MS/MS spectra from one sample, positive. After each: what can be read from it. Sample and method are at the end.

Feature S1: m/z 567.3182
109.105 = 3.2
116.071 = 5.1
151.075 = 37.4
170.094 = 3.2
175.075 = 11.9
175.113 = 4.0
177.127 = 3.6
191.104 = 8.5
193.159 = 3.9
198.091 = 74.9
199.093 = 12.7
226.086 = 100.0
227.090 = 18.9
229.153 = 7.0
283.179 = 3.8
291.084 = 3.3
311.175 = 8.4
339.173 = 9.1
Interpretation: Low-mass fragments fit 151.075 C9H11O2+, 116.071 C5H10NO2+. Eluted at 5.8 min.

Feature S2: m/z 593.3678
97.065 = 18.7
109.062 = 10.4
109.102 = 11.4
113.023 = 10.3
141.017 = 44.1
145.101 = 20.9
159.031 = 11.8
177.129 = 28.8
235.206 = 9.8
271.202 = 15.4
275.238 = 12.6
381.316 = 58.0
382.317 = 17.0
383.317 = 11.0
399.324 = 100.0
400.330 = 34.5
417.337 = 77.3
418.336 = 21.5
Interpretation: Ion formula C33H53O9+; adduct and structure open. A better scan would help confirm this. Eluted at 5.9 min.

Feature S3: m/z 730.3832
126.021 = 57.3 (C2H8NO3S+)
151.074 = 100.0 (C9H11O2+)
152.077 = 18.5
175.074 = 25.5 (C11H11O2+)
175.109 = 27.4
189.129 = 29.0 (C10H21OS+)
191.107 = 25.6
205.117 = 18.2
217.085 = 22.0 (C13H13O3+)
247.091 = 23.5
291.087 = 27.3 (C18H13NO3+•)
334.199 = 17.9 (C19H28NO4+)
404.286 = 50.7
411.321 = 17.6
416.280 = 27.8 (C22H42NO4S+)
429.336 = 33.0
536.338 = 27.2 (C30H50NO5S+ loss of C6H10O7)
554.349 = 38.8 (C30H52NO6S+ loss of C6H8O6)
Interpretation: Tentative composition C36H60NO12S+. Eluted at 5.9 min.
Structure candidates for C36H59NO12S [M+H]+, most likely first: Cc1c(OC2OC(C(=O)O)C(O)C(O)C2O)cc2c(c1C)OC(C)(CCCC(C)CCCC(C)CCCC(C)C(=O)NCCS(=O)(=O)O)CC2 (in silico) (17%); other (83%)

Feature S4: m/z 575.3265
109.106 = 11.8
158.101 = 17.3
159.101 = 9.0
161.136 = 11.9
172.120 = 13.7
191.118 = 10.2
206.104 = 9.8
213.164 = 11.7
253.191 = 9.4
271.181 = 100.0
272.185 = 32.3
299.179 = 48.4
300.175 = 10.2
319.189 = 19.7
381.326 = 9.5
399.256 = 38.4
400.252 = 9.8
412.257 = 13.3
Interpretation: Low-mass fragments fit 159.101 C8H15O3+. Eluted at 5.9 min.

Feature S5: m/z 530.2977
103.029 = 5.6
111.046 = 6.4
119.084 = 8.5 (C9H11+)
123.044 = 66.2 (C7H7O2+)
124.045 = 6.4
135.078 = 7.8
141.020 = 5.7
147.040 = 12.4
161.057 = 6.1
179.105 = 7.0
184.115 = 6.8
189.053 = 10.6 (C11H9O3+)
225.123 = 5.6
277.218 = 13.0
305.210 = 100.0 (C19H29O3+)
306.210 = 17.8
320.264 = 5.7
337.235 = 13.5 (C20H33O4+ loss of C6H11NO6)
Interpretation: Tentative composition C26H44NO10+. A better scan would help confirm this. Eluted at 6.0 min.
Structure candidates for C26H40O10 [M+NH4]+, most likely first: Adenostemmoside G, CC1(C(=O)OC2OC(CO)C(O)C(O)C2O)CCCC2(C)C1CCC13CC4CC(OC4(CO)C1O)C23 (9%); CC1(C(=O)OC2OC(CO)C(O)C(O)C2O)CCCC2(C)C1CCC13CC4CC(OC4(C)C1O)C23O (3%); other (88%)

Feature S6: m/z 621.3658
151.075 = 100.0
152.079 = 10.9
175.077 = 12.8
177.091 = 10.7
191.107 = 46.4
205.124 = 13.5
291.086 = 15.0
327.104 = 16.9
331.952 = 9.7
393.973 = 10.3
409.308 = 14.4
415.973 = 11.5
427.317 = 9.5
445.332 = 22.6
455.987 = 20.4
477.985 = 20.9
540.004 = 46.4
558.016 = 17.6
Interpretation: Likely formula C34H52O10 ([M+H]+, ion C34H53O10+). Eluted at 6.0 min.

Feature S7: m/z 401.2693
105.068 = 7.6
121.100 = 13.4 (C9H13+)
123.078 = 8.5
133.097 = 15.5
147.118 = 10.6
149.132 = 8.1 (C11H17+)
151.076 = 100.0 (C9H11O2+)
152.080 = 10.5
175.076 = 10.2 (C11H11O2+)
177.090 = 12.7 (C11H13O2+)
178.096 = 6.7
189.092 = 11.7
191.104 = 26.8
198.027 = 7.1
204.103 = 7.5
205.119 = 21.4
338.311 = 7.7
367.331 = 11.3
Interpretation: Tentative composition C25H37O4+. Eluted at 6.0 min.
Structure candidates for C25H36O4 [M+H]+, most likely first: 11'-carboxy-gamma-tocotrienol, CC(=CCCC1(C)CCc2cc(O)c(C)c(C)c2O1)CCC=C(C)CCC(=O)O (23%); other (77%)

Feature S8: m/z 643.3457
151.074 = 34.1 (C9H11O2+)
171.121 = 3.4
175.073 = 6.7 (C9H12NaO2+)
191.106 = 6.4 (C12H15O2+)
199.018 = 5.9
317.243 = 4.9 (C19H34NaO2+)
467.312 = 100.0 (C28H44NaO4+ loss of C6H8O6)
468.316 = 26.5
469.324 = 6.4
643.344 = 13.5 (C34H52NaO10+ (precursor))
Interpretation: Likely formula C34H52O10 ([M+Na]+, ion C34H52NaO10+). Eluted at 6.0 min.

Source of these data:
Species: Mus musculus
Instrument: maXis
Preparation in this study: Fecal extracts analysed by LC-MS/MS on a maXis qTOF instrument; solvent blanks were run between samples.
This injection: material: feces; time: 48 hours; treatment: antibiotics (ampicillin, vancomycin, neomycin, metronidazole) and bile acid gavage; method: maXis qTOF, LC-MS/MS
Title: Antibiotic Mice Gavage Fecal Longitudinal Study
